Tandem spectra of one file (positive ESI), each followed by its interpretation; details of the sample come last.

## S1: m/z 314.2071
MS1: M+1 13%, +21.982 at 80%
169.133|199 = C9H17N2O+
86.096|21
72.081|145 = C4H10N+
70.065|999 = C4H8N+
Best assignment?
[M+H]+ of C15H27N3O4; a weak lead is Pro-Val-Val, CC(C)C(NC(=O)C(NC(=O)C1CCCN1)C(C)C)C(=O)O or something close to it. Estimated probability 0.67. Retention 2.9 min. Energy setting: 50.
Chance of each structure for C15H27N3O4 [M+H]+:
  Pro-Val-Val, CC(C)C(NC(=O)C(NC(=O)C1CCCN1)C(C)C)C(=O)O: 67%
  other: 33%

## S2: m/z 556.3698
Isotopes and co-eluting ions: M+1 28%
473.952|133
86.096|915 = C5H12N+
72.081|742 = C4H10N+
70.065|999 = C4H8N+
Best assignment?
Best ion formula, uncertain: C27H50N5O7+. A better scan would help confirm this. Estimated probability 0.70. Retention 2.9 min. Energy setting: 50.

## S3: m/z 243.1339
226.163|999
198.169|246
197.128|80 = C10H17N2O2+ (loss of CH2O2)
153.147|112
142.106|218
141.102|211 = C7H13N2O+
126.055|93 = C6H8NO2+
114.111|101
113.108|150 = C6H13N2+
113.079|90
113.034|84 = C4H5N2O2+
112.075|78 = C6H10NO+
98.096|467 = C6H12N+
98.060|604 = C5H8NO+
96.081|55 = C6H10N+
94.970|82
87.100|127
86.096|630 = C5H12N+
86.060|69 = C4H8NO+
85.084|156
85.040|254 = C3H5N2O+
84.081|920 = C5H10N+
84.044|347 = C4H6NO+
70.073|71
70.065|358 = C4H8N+
69.070|97 = C5H9+
58.065|70 = C3H8N+
56.049|108 = C3H6N+
Which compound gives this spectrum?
Ion C11H19N2O4+, likely [M+H]+ of C11H18N2O4; structure open. Estimated probability 0.75. The spectrum may be mixed. Retention 2.9 min. Energy setting: 50.

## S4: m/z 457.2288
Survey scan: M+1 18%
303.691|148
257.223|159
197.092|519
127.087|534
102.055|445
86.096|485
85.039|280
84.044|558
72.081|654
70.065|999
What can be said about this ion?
Formula candidates: C20H33N4O8+ (94% of fragment height). The first would be C20H32N4O8 as [M+H]+. Assuming C20H33N4O8+: peaks explained: 257.223 C14H29N2O2+, 197.092 C9H13N2O3+, 127.087 C6H11N2O+, 102.055 C4H8NO2+, 86.096 C5H12N+, 85.039 C3H5N2O+, 84.044 C4H6NO+, 72.081 C4H10N+, 70.065 C4H8N+. Retention 2.9 min. Energy setting: 50.

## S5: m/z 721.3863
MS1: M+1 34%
364.193|45
251.150|999 = C12H19N4O2+
234.126|60 = C15H17NNa+
223.156|54
183.149|85 = C10H19N2O+
178.134|132 = C10H16N3+
169.155|41
166.061|138 = C7H8N3O2+
110.071|642 = C5H8N3+
86.096|164 = C5H12N+
82.052|61
What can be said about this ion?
Best ion formula, uncertain: C36H54N6NaO8+. This ion alone may not settle the call. Estimated probability 0.55. Retention 2.9 min. Energy setting: 50.

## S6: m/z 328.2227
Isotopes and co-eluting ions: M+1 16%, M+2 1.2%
211.144|23
183.149|168 = C10H19N2O+
169.134|49 = C9H17N2O+
86.096|136 = C5H12N+
72.081|34
70.065|999 = C4H8N+
What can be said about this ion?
[M+H]+ of C16H29N3O4; a weak lead is CCC(C)C(NC(=O)C1CCCN1C(=O)C(N)C(C)C)C(=O)O or something close to it. Estimated probability 0.52. Retention 2.9 min. Energy setting: 50.
Chance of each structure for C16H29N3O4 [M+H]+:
  Ile-Pro-Val, CCC(C)C(N)C(=O)N1CCCC1C(=O)NC(C(=O)O)C(C)C: 28%
  Leu-Pro-Val, CC(C)CC(N)C(=O)N1CCCC1C(=O)NC(C(=O)O)C(C)C: 10%
  CCC(C)C(NC(=O)C1CCCN1C(=O)C(N)C(C)C)C(=O)O: 3%
  other: 59%

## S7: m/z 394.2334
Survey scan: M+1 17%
235.144|160 = C13H19N2O2+
231.171|20
190.122|23
136.076|999 = C8H10NO+
120.080|24
119.049|101 = C8H7O+
91.054|120 = C7H7+
86.096|115 = C5H12N+
72.081|453 = C4H10N+
70.065|56 = C4H8N+
55.054|42 = C4H7+
Annotation?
[M+H]+ of C20H31N3O5; a weak lead is Tyr-Val-Leu, CC(C)CC(NC(=O)C(NC(=O)C(N)Cc1ccc(O)cc1)C(C)C)C(=O)O or something close to it. Estimated probability 0.52. Retention 2.9 min. Energy setting: 50.
Chance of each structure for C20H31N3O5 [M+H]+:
  Tyr-Val-Leu, CC(C)CC(NC(=O)C(NC(=O)C(N)Cc1ccc(O)cc1)C(C)C)C(=O)O: 25%
  Tyr-Val-Ile, CCC(C)C(NC(=O)C(NC(=O)C(N)Cc1ccc(O)cc1)C(C)C)C(=O)O: 7%
  other: 68%

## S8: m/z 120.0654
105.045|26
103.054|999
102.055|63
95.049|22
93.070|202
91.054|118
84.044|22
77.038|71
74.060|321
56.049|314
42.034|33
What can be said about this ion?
Composition C4H10NO3+; not identified further. The spectrum may be mixed. Retention 2.9 min. Energy setting: 50.

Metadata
Species: Escherichia coli
Acquired on: Thermo Orbitrap Exploris 240
Run details: dose: 4x MIC; material: culture supernatant; strain: clinical isolate; time: 4 h
Project: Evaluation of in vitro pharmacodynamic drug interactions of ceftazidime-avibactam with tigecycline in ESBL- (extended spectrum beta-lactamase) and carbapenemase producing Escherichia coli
